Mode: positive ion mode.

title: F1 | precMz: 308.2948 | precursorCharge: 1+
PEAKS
55.0549 ... 44.9 (C4H7+)
57.0706 ... 29.2 (C4H9+)
67.0548 ... 49.2 (C5H7+)
69.0705 ... 71.1 (C5H9+)
81.0704 ... 87.5 (C6H9+)
83.0860 ... 64.4 (C6H11+)
95.0859 ... 100.0 (C7H11+)
97.1017 ... 43.9 (C7H13+)
109.1014 ... 56.0 (C8H13+)
291.2682 ... 42.6 (C20H35O+ (NH3 lost))
//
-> C20H38NO+; most likely C20H37NO as [M+H]+. No structure assigned. Confidence 0.75. RT 610 s.

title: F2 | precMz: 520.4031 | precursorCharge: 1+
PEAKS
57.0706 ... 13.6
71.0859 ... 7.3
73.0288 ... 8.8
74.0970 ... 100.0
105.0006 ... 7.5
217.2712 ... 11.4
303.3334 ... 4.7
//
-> Candidate ion formulas, none certain: C28H58NO5S+ 0.50. Low-mass fragments fit 74.0970 C4H12N+, 73.0288 C3H5O2+, 71.0859 C5H11+. RT 677 s.

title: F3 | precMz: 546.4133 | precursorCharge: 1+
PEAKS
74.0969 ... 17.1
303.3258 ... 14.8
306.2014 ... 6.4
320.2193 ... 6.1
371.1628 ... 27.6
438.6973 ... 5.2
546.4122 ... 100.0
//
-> Ion formula probably C28H61KNO6+. Another ion of the same compound would help confirm this. RT 723 s.

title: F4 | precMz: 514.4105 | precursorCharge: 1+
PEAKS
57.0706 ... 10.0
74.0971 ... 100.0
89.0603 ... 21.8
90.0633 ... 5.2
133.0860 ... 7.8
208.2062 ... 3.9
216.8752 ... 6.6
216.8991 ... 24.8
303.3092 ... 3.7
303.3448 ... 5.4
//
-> Candidate ion formulas, none certain: C29H56NO6+ 0.72. Assuming C29H56NO6+: fragments: 74.0971 C4H12N+, 57.0706 C4H9+. RT 621 s.

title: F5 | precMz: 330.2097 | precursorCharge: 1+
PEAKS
57.0706 ... 34.2 (C4H9+)
102.0916 ... 7.9 (C5H12NO+)
127.0580 ... 9.2 (C7H11S+)
135.1169 ... 12.1 (C10H15+)
169.1046 ... 100.0 (C10H17S+)
186.1311 ... 14.7 (C10H20NS+)
217.1823 ... 8.0
229.1257 ... 30.2 (C12H21O2S+)
246.1526 ... 6.6 (C12H24NO2S+ (C5H8O lost))
270.1884 ... 10.6
//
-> C17H32NO3S+; most likely C17H31NO3S as [M+H]+. No structure assigned. Class: Carboxylic acids and derivatives. Confidence 0.90. RT 610 s.

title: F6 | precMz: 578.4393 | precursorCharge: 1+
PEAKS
59.0498 ... 3.8 (C3H7O+)
64.9784 ... 2.3
74.0971 ... 8.7 (C4H12N+)
217.0868 ... 17.4 (C13H13O3+)
281.9708 ... 2.5
303.3195 ... 5.1
320.2198 ... 26.6 (C17H31NNaO3+)
504.1415 ... 2.9
578.4400 ... 100.0 (C32H61NNaO6+ (precursor))
//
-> C32H61NNaO6+; most likely C32H61NO6 as [M+Na]+. No structure assigned. Another ion of the same compound would help confirm this. Confidence 0.74. RT 714 s.

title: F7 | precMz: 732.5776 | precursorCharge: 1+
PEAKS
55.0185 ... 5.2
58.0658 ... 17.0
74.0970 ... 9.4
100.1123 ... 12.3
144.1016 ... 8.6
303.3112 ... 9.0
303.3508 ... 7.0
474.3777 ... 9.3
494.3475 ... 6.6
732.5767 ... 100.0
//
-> Low-mass fragments fit 100.1123 C6H14N+, 74.0970 C4H12N+, 58.0658 C3H8N+. RT 722 s.

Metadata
Source given for the study: environmental samples
MS platform: Q Exactive HF
Preparation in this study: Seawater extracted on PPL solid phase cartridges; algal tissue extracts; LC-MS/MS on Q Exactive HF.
Study design: Non-targeted LC-MS/MS of dissolved organic matter from kelp forest seawater (solid phase extracts) and of algal extracts from two sites. Water was sampled at benthos and mid-water positions along a series of numbered positions.
Sample: water position: Benthos; material: seawater dissolved organic matter; setting: kelp forest site 2; extract: PPL solid phase extraction
Project: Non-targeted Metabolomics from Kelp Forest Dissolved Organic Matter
